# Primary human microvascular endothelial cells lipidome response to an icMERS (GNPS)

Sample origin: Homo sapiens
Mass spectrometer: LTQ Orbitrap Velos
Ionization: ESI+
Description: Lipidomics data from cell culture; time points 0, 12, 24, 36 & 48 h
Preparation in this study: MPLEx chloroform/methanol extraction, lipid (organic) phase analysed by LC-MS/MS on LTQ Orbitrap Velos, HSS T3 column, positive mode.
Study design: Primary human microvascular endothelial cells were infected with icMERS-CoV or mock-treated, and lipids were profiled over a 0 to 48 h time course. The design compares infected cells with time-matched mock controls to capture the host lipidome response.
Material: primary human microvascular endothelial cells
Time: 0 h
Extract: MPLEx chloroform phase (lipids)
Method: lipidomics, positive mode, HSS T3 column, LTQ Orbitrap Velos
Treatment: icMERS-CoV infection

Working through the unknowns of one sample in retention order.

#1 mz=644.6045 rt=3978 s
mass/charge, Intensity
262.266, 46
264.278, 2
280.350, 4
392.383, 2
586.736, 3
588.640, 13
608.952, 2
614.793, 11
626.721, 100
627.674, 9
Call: Reads as inorganic or metal-containing ion.

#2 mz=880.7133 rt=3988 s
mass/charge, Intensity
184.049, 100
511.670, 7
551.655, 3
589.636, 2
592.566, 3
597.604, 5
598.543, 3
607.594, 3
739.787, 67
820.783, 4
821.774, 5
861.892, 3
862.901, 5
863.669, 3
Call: Tentative composition C52H99NO7P+. A better scan would help confirm this.

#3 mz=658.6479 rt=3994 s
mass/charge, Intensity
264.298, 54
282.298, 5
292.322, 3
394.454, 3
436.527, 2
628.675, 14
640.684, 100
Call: Ion formula C44H84NO2+; adduct and structure open. A better scan would help confirm this. Some main peaks are unassigned, so the spectrum may be mixed.

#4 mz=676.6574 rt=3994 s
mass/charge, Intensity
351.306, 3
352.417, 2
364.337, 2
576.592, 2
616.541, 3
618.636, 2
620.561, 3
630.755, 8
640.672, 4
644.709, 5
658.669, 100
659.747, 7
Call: Reads as inorganic or metal-containing ion.

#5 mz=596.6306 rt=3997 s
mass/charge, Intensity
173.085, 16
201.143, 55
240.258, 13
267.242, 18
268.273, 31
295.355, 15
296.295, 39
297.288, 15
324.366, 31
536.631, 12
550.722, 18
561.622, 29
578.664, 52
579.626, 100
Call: Tentative composition C39H82NO2+. A better scan would help confirm this.

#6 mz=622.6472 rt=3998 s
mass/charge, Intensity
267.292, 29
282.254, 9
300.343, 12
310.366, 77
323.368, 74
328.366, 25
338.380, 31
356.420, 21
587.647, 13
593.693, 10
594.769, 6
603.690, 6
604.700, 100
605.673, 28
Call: Tentative composition C41H84NO2+. A better scan would help confirm this.

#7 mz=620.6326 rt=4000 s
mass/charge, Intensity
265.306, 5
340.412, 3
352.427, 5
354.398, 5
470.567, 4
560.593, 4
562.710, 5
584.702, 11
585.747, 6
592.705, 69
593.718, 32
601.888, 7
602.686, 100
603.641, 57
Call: Reads as inorganic or metal-containing ion.

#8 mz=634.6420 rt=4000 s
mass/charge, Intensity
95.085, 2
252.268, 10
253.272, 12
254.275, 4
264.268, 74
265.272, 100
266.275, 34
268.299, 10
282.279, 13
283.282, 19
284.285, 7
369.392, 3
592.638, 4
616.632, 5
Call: Reads as inorganic or metal-containing ion. A better scan would help confirm this.

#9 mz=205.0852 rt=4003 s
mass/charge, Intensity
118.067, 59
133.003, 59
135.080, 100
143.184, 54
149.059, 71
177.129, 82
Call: Tentative composition C12H13O3+.

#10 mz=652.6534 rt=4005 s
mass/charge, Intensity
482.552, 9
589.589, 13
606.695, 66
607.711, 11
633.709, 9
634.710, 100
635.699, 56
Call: Reads as inorganic or metal-containing ion.

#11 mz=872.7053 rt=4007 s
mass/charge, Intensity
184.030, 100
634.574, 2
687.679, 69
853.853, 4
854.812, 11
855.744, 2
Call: Likely the lipid PC 42:1 (C50H98NO8P, [M+H]+). A better scan would help confirm this.

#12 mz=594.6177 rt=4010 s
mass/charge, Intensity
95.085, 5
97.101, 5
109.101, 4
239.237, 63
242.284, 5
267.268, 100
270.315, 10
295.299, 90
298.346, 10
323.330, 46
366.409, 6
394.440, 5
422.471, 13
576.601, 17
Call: Formula candidates: C39H80NO2+, score 0.59. The first would be C39H79NO2 as [M+H]+. Assuming C39H80NO2+: assigned ions: 422.471 C29H60N+, 394.440 C27H56N+, 366.409 C25H52N+, 323.330 C22H43O+, 298.346 C20H44N+, 295.299 C20H39O+, 270.315 C18H40N+, 267.268 C18H35O+, 242.284 C16H36N+, 239.237 C16H31O+, 109.101 C8H13+, 97.101 C7H13+, 95.085 C7H11+.

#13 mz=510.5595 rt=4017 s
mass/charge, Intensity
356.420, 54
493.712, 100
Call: Ion formula C34H72NO+; adduct and structure open. A better scan would help confirm this.

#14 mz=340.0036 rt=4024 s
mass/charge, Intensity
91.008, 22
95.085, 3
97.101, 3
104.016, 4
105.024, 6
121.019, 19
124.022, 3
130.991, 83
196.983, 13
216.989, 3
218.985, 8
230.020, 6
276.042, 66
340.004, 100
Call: Formula candidates: C12H10N3O5S2+, score 0.13.

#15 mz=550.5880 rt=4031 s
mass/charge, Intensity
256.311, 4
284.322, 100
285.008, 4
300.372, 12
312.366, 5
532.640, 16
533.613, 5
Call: Tentative composition C37H76NO+. A better scan would help confirm this.

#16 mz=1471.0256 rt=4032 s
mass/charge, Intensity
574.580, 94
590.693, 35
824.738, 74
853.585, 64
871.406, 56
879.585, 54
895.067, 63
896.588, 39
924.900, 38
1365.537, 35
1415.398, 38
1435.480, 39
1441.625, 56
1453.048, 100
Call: Tentative composition C81H150NO17P2+. A better scan would help confirm this. Some main peaks are unassigned, so the spectrum may be mixed.

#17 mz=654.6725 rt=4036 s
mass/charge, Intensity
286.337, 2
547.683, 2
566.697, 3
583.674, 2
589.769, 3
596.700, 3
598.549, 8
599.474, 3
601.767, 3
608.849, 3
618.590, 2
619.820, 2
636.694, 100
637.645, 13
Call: Reads as inorganic or metal-containing ion.

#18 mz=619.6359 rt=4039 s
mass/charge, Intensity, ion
95.085, 60, C7H11+
97.101, 57, C7H13+
109.101, 88, C8H13+
111.116, 39, C8H15+
121.101, 30, C9H13+
123.117, 100, C9H15+
125.132, 30, C9H17+
129.091, 25, C7H13O2+
137.132, 60, C10H17+
149.132, 45, C11H17+
151.148, 43, C11H19+
163.148, 24, C12H19+
165.163, 27, C12H21+
601.629, 65, 
Call: Ion C42H83O2+, likely [M+H]+ of C42H82O2; structure open.

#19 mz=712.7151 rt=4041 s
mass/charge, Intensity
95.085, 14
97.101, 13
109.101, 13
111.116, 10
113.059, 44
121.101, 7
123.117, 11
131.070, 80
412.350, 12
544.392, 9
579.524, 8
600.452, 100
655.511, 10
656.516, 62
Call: Fragments with one fitting formula: 131.070 C6H11O3+, 123.117 C9H15+, 121.101 C9H13+, 113.059 C6H9O2+, 111.116 C8H15+, 109.101 C8H13+, 97.101 C7H13+, 95.085 C7H11+.

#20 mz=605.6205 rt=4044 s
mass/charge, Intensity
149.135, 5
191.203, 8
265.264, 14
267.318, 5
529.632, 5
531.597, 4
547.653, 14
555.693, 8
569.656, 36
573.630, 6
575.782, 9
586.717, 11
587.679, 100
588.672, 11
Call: Reads as inorganic or metal-containing ion.

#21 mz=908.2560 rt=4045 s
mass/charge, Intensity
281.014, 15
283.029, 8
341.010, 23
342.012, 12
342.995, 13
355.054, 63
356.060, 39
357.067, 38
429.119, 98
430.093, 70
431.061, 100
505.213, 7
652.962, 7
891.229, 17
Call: Reads as siloxane background ion. A better scan would help confirm this.

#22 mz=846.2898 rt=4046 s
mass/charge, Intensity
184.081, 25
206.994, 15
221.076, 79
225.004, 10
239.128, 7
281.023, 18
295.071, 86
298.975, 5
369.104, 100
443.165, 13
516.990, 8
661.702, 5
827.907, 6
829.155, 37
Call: Reads as siloxane background ion. A better scan would help confirm this.

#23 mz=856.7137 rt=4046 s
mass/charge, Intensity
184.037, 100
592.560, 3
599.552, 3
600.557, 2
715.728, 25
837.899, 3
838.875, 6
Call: Tentative composition C50H99NO7P+. A better scan would help confirm this.

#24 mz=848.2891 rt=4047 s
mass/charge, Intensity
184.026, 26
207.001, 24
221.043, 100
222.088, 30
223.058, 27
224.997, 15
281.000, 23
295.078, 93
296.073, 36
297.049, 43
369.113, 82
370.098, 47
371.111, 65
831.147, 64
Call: Reads as siloxane background ion. A better scan would help confirm this.

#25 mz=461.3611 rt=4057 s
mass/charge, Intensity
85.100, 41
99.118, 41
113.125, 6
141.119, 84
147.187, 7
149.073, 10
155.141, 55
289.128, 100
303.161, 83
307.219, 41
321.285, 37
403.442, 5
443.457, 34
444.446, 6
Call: Ion formula C29H49O4+; adduct and structure open. A better scan would help confirm this. Some main peaks are unassigned, so the spectrum may be mixed.

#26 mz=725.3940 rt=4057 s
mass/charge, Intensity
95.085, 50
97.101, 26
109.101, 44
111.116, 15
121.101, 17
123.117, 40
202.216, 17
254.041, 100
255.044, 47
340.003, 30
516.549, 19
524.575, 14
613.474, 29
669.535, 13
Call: Fragments with one fitting formula: 123.117 C9H15+, 121.101 C9H13+, 111.116 C8H15+, 109.101 C8H13+, 97.101 C7H13+, 95.085 C7H11+.

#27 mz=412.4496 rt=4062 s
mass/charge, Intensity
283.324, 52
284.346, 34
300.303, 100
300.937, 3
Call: Ion formula C27H58NO+; adduct and structure open. A better scan would help confirm this.

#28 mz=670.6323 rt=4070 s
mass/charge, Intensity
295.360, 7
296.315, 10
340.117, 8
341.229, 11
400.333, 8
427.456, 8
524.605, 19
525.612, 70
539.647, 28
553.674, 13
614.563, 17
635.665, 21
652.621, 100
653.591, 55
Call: Likely the lipid Cer 41:0;O4 (C41H83NO5, [M+H]+).

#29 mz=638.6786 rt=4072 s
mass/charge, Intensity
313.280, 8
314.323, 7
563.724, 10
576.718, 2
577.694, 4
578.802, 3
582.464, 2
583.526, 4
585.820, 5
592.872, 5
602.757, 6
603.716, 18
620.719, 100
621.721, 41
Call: Ion formula C42H88NO2+; adduct and structure open. A better scan would help confirm this. Some main peaks are unassigned, so the spectrum may be mixed.
